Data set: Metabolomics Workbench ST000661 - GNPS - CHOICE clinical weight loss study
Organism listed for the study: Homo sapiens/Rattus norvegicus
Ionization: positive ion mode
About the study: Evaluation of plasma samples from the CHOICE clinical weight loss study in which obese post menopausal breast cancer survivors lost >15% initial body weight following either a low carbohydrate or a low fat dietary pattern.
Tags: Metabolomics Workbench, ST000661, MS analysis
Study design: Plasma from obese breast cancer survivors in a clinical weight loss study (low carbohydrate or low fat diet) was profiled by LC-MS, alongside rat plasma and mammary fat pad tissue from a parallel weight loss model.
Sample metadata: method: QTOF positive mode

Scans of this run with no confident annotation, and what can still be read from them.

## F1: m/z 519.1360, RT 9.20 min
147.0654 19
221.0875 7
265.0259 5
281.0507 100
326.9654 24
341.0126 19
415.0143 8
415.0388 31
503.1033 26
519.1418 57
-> Reads as siloxane background ion. Confidence 0.95.

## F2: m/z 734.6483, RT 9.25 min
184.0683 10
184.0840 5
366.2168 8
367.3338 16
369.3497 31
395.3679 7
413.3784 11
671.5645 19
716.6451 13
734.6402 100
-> C49H84NO3+; most likely C49H80O3 as [M+NH4]+. No structure assigned. Likely class: Steroids and steroid derivatives. Confidence 0.86.
Chance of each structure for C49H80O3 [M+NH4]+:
- 0.41 CCCCCc1oc(C=CCCCCCCCCC(=O)OC2CCC3(C)C(=CCC4C3CCC3(C)C(C(C)CCCC(C)C)CCC43)C2)c(C)c1C
- 0.59 not listed
Annotated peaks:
- m/z 366.2168 C24H30O3+•
- m/z 367.3338 C27H43+
- m/z 369.3497 C27H45+
- m/z 395.3679 C29H47+
- m/z 413.3784 C29H49O+
- m/z 734.6402 precursor

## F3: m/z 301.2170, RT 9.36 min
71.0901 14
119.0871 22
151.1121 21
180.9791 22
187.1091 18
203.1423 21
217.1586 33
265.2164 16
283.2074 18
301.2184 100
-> The ion is C20H29O2+.
